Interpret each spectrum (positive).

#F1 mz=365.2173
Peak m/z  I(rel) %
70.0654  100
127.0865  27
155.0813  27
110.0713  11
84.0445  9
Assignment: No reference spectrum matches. Candidate ion formulas, none certain: C18H29N4O4+ (100% of fragment height). By mass alone: 155.0813 C7H11N2O2+, 127.0865 C6H11N2O+, 110.0713 C5H8N3+, 84.0445 C4H6NO+, 70.0654 C4H8N+. Often a marker: 70.0654 (proline immonium); isomers are possible. Eluted at 1.5 min.

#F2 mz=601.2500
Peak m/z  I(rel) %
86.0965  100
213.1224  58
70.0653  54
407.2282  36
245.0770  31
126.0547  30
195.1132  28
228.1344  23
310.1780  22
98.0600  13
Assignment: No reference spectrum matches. No formula scored well. By mass alone: 126.0547 C6H8NO2+, 98.0600 C5H8NO+, 86.0965 C5H12N+, 70.0653 C4H8N+. Often a marker: 86.0965 (leucine or isoleucine immonium), 70.0653 (proline immonium); isomers are possible. Eluted at 1.8 min.

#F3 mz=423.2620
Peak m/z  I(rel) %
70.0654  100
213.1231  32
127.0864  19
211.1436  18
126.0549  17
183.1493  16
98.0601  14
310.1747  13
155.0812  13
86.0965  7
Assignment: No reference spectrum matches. No formula scored well. By mass alone: 155.0812 C7H11N2O2+, 127.0864 C6H11N2O+, 126.0549 C6H8NO2+, 98.0601 C5H8NO+, 86.0965 C5H12N+, 70.0654 C4H8N+. Often a marker: 70.0654 (proline immonium); isomers are possible. Eluted at 1.5 min.

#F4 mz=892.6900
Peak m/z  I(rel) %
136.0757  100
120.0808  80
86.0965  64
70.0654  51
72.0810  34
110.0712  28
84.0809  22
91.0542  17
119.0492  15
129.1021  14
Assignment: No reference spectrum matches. No formula scored well. By mass alone: 136.0757 C8H10NO+, 129.1021 C6H13N2O+, 120.0808 C8H10N+, 110.0712 C5H8N3+, 91.0542 C7H7+, 86.0965 C5H12N+, 84.0809 C5H10N+, 72.0810 C4H10N+, 70.0654 C4H8N+. Often a marker: 136.0757 (tyrosine immonium), 120.0808 (phenylalanine immonium), 110.0712 (histidine immonium); isomers are possible. Eluted at 4.3 min.

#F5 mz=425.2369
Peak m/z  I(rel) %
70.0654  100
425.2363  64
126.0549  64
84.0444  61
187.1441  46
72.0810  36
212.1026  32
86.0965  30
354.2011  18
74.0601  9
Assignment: C18H34N4NaO6+; most likely C18H34N4O6 as [M+Na]+. No structure assigned. This scan alone may not settle the call. (p = 0.87). Eluted at 2.5 min.
Peaks:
425.2363 precursor
212.1026 C9H14N3O3+
187.1441 C9H19N2O2+
126.0549 C6H8NO2+
86.0965 C5H12N+
84.0444 C4H6NO+
74.0601 C3H8NO+
72.0810 C4H10N+
70.0654 C4H8N+

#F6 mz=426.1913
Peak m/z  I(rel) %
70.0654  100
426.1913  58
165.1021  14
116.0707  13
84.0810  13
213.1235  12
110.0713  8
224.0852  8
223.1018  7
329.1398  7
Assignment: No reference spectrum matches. No formula scored well. By mass alone: 165.1021 C9H13N2O+, 116.0707 C5H10NO2+, 110.0713 C5H8N3+, 84.0810 C5H10N+, 70.0654 C4H8N+. Often a marker: 70.0654 (proline immonium); isomers are possible. Eluted at 2.3 min.

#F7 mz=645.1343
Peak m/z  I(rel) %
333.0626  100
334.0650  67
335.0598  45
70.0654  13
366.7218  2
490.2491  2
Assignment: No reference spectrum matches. Candidate ion formulas, none certain: C32H25N2O13+ (77% of fragment height). By mass alone: 70.0654 C4H8N+. Eluted at 3.6 min.

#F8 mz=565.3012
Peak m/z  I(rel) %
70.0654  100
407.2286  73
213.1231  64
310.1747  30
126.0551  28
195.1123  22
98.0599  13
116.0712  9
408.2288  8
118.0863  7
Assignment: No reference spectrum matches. No formula scored well. By mass alone: 126.0551 C6H8NO2+, 118.0863 C5H12NO2+, 98.0599 C5H8NO+, 70.0654 C4H8N+. Often a marker: 70.0654 (proline immonium); isomers are possible. Eluted at 0.9 min.

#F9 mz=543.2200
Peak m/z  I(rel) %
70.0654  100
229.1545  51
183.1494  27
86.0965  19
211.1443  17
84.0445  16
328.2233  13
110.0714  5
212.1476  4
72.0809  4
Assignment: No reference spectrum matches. No formula scored well. By mass alone: 86.0965 C5H12N+, 84.0445 C4H6NO+, 70.0654 C4H8N+. Often a marker: 86.0965 (leucine or isoleucine immonium), 84.0445 (glutamate or glutamine fragment), 70.0654 (proline immonium); isomers are possible. Eluted at 3.0 min.

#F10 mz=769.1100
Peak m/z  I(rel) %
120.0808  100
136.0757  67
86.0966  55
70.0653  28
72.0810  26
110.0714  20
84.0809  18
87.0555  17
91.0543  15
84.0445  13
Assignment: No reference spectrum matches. No formula scored well. By mass alone: 136.0757 C8H10NO+, 120.0808 C8H10N+, 110.0714 C5H8N3+, 91.0543 C7H7+, 87.0555 C3H7N2O+, 86.0966 C5H12N+, 84.0809 C5H10N+, 84.0445 C4H6NO+, 72.0810 C4H10N+, 70.0653 C4H8N+. Often a marker: 136.0757 (tyrosine immonium), 120.0808 (phenylalanine immonium), 110.0714 (histidine immonium); isomers are possible. Eluted at 4.2 min.

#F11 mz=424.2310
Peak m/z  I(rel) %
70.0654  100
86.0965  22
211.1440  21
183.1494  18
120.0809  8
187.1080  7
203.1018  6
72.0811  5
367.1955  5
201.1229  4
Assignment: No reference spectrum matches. No formula scored well. By mass alone: 120.0809 C8H10N+, 86.0965 C5H12N+, 72.0811 C4H10N+, 70.0654 C4H8N+. Often a marker: 86.0965 (leucine or isoleucine immonium), 70.0654 (proline immonium); isomers are possible. Eluted at 3.2 min.

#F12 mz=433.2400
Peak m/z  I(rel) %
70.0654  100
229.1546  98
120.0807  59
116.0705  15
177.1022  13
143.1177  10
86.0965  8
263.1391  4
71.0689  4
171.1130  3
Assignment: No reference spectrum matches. Candidate ion formulas, none certain: C17H33N6O7+ (89% of fragment height). If right, neutral C17H32N6O7, [M+H]+. If C17H33N6O7+: peaks explained: 263.1391 C14H19N2O3+, 229.1546 C11H21N2O3+, 177.1022 C10H13N2O+, 143.1177 C7H15N2O+, 120.0807 C8H10N+, 116.0705 C5H10NO2+, 86.0965 C5H12N+, 70.0654 C4H8N+. Eluted at 3.2 min.

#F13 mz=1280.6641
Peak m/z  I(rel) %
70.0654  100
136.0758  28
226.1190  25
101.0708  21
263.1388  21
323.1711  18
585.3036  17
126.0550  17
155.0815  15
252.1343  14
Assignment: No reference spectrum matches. No formula scored well. By mass alone: 155.0815 C7H11N2O2+, 136.0758 C8H10NO+, 126.0550 C6H8NO2+, 101.0708 C4H9N2O+, 70.0654 C4H8N+. Often a marker: 136.0758 (tyrosine immonium), 70.0654 (proline immonium); isomers are possible. Eluted at 3.6 min.

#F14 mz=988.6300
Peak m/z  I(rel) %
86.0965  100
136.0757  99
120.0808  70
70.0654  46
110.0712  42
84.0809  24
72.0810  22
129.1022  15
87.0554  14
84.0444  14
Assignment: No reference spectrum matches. No formula scored well. By mass alone: 136.0757 C8H10NO+, 129.1022 C6H13N2O+, 120.0808 C8H10N+, 110.0712 C5H8N3+, 87.0554 C3H7N2O+, 86.0965 C5H12N+, 84.0809 C5H10N+, 84.0444 C4H6NO+, 72.0810 C4H10N+, 70.0654 C4H8N+. Often a marker: 136.0757 (tyrosine immonium), 120.0808 (phenylalanine immonium), 110.0712 (histidine immonium); isomers are possible. Eluted at 4.2 min.

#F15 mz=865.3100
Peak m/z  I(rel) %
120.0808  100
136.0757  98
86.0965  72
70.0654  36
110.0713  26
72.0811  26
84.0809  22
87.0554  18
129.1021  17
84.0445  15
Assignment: Ion formula probably C42H50KN8O8S+. (p = 0.53). Eluted at 4.2 min.
Peaks:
136.0757 C8H10NO+
129.1021 C6H13N2O+
120.0808 C8H10N+
110.0713 C5H8N3+
87.0554 C3H7N2O+
86.0965 C5H12N+
84.0809 C5H10N+
84.0445 C4H6NO+
72.0811 C4H10N+
70.0654 C4H8N+

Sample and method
Organism or sample type: Homo sapiens
Instrument: Q Exactive
Preparation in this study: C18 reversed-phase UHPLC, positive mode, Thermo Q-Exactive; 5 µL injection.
This injection: time: 12:00; method: C18 reversed-phase, positive mode, Q Exactive
Project: SEED - - part 1 Jan 2018
Accession: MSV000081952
